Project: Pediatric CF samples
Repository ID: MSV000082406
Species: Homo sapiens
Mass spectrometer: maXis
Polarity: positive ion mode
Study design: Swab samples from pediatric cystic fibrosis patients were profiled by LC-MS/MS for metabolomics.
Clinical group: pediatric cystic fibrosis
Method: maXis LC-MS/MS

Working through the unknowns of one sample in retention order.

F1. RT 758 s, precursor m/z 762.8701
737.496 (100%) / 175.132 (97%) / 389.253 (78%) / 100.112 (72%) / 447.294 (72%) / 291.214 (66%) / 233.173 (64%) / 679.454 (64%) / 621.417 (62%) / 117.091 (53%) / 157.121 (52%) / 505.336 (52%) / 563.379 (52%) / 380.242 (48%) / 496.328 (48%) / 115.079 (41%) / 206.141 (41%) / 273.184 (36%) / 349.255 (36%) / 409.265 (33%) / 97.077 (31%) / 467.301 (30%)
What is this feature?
Fragments with one fitting formula: 117.091 C6H13O2+, 100.112 C6H14N+. No formula scored well. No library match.

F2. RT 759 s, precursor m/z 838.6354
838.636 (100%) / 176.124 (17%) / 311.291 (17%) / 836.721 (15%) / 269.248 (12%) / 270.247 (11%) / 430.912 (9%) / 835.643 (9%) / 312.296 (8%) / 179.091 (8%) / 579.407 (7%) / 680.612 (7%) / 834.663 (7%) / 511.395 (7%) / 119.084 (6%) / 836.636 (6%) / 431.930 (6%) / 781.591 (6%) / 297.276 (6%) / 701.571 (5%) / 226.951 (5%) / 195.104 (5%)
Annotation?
Tentative composition C46H89NNaO10+. This ion alone may not settle the call.

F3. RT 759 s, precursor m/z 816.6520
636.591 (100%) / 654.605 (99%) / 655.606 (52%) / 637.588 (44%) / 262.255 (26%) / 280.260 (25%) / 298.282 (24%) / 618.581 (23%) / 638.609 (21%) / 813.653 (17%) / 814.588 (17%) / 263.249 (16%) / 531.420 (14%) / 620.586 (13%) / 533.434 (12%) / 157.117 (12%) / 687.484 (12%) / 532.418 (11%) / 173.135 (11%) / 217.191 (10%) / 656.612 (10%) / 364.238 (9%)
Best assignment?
Ion C46H90NO10+, likely [M+H]+ of C46H89NO10; structure open.

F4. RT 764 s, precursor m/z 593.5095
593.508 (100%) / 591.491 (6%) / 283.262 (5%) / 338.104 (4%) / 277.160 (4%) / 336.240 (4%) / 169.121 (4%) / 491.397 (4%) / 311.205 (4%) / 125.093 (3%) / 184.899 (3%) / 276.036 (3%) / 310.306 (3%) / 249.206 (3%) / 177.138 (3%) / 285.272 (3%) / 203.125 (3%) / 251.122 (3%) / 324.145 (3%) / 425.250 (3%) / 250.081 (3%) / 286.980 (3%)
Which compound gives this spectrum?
Tentative composition C35H70NaO5+. This ion alone may not settle the call.

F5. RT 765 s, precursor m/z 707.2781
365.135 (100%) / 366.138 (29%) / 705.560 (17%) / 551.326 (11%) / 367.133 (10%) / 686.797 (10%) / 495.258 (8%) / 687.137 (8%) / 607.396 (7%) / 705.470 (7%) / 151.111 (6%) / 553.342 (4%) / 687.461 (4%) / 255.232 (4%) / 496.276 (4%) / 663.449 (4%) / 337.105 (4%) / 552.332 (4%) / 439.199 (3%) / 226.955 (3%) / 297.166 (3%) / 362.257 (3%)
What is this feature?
Tentative composition C40H44NaO10+. A better scan would help confirm this. Estimated probability 0.78.
Peaks:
- 151.111: C10H15O+
- 365.135: C20H22NaO5+

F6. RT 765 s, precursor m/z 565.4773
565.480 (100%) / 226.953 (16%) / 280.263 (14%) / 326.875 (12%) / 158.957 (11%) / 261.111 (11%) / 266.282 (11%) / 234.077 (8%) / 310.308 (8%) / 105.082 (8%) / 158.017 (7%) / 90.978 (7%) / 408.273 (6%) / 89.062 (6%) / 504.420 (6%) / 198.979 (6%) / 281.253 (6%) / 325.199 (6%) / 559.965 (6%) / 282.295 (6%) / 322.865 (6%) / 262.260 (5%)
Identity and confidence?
Tentative composition C33H66NaO5+. This ion alone may not settle the call.

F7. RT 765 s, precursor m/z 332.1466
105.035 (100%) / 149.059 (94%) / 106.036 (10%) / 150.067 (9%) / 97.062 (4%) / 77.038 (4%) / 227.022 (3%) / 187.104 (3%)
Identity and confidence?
Tentative composition C18H22NO5+. A better scan would help confirm this.

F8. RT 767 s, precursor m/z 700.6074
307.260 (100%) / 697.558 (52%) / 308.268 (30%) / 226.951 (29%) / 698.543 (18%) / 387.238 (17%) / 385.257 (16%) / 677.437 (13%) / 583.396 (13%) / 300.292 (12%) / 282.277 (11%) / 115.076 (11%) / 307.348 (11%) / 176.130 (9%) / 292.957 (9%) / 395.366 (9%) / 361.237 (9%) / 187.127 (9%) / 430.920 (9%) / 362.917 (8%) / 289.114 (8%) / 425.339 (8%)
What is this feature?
Tentative composition C41H82NO7+. A better scan would help confirm this. Much of the strong signal is not assigned to this ion.

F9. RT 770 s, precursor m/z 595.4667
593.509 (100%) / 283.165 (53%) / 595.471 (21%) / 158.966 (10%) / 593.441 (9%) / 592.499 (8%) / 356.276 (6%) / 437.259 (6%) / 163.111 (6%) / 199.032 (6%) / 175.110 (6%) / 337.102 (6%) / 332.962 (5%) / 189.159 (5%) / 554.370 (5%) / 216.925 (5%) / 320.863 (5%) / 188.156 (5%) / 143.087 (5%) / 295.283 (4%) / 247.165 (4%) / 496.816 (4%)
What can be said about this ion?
Tentative composition C39H63O4+. A better scan would help confirm this. Much of the strong signal is not assigned to this ion.

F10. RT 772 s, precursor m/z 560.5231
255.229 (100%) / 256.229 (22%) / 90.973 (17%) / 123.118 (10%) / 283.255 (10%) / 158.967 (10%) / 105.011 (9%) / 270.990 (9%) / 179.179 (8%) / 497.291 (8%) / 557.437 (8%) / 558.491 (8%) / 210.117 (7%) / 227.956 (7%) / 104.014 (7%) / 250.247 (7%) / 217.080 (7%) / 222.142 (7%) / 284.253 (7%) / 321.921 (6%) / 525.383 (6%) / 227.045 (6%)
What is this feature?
Tentative composition C33H70NO5+. A better scan would help confirm this. Much of the strong signal is not assigned to this ion.

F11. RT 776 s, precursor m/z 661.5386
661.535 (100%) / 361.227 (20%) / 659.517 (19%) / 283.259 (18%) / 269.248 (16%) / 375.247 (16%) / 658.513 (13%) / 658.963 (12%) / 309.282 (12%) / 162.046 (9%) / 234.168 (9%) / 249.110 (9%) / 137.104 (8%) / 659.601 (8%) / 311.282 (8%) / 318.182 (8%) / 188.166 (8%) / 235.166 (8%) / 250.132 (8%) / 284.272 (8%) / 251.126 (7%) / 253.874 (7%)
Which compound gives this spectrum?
Tentative composition C39H74NaO6+. A better scan would help confirm this.

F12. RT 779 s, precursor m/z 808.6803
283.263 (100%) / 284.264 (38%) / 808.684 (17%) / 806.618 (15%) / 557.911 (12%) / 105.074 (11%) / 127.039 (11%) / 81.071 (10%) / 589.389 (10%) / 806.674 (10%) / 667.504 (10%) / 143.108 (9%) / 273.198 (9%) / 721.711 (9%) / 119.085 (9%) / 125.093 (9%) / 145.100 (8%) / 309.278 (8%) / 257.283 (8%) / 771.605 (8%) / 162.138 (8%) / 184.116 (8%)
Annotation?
Fragments with one fitting formula: 127.039 C6H7O3+, 119.085 C9H11+. No formula scored well. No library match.

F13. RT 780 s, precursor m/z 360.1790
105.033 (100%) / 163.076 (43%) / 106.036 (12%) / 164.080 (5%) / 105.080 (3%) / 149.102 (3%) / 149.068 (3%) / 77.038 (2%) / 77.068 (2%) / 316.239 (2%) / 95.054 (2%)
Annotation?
Likely Di(propylene glycol) dibenzoate, CC(COCC(C)OC(=O)c1ccccc1)OC(=O)c1ccccc1 or a close isomer (C20H22O5, [M+NH4]+). Likely class: Benzene and substituted derivatives. Estimated probability 0.80.
Possible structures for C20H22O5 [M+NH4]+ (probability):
- Di(propylene glycol) dibenzoate, CC(COCC(C)OC(=O)c1ccccc1)OC(=O)c1ccccc1 (0.39)
- 2-(2-benzoyloxypropoxy)propyl benzoate, CC(COC(=O)c1ccccc1)OCC(C)OC(=O)c1ccccc1 (0.14)
- 2-(1-benzoyloxypropan-2-yloxy)propyl benzoate, CC(COC(=O)c1ccccc1)OC(C)COC(=O)c1ccccc1 (0.06)
- 3-(3-benzoyloxypropoxy)propyl benzoate, O=C(OCCCOCCCOC(=O)c1ccccc1)c1ccccc1 (0.04)
- something else (0.37)
Peaks:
- 105.033: C7H5O+
- 163.076: C10H11O2+

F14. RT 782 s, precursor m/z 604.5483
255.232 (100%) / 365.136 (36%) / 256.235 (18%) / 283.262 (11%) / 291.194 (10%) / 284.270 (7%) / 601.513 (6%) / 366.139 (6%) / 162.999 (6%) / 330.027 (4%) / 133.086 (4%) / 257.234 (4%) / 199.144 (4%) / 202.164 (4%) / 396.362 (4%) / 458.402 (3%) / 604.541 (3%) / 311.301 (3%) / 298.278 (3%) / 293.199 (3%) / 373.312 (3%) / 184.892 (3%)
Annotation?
Tentative composition C35H74NO6+. Estimated probability 0.66.
Possible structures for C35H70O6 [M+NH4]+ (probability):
- CCCCCCCCCCCCCOCCOCCOCCOCCOC(=O)CCCCCCCCCCCCC (in silico) (0.17)
- something else (0.83)
Peaks:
- 255.232: C16H31O2+
- 283.262: C18H35O2+

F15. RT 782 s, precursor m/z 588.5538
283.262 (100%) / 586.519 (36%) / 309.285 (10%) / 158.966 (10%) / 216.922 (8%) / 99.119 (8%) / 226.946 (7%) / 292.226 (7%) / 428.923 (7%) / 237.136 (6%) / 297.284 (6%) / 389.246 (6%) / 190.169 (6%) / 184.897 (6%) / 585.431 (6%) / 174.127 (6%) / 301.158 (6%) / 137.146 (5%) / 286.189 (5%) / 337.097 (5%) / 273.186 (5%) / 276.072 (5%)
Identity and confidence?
Ion C35H74NO5+, likely [M+NH4]+ of C35H70O5; structure open. A better scan would help confirm this. Estimated probability 0.83.
Possible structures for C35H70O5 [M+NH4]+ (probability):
- 2-[2-(2-tridecoxyethoxy)ethoxy]ethyl hexadecanoate, CCCCCCCCCCCCCCCC(=O)OCCOCCOCCOCCCCCCCCCCCCC (0.42)
- something else (0.58)
Peaks:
- 174.127: C12H16N+
- 283.262: C18H35O2+
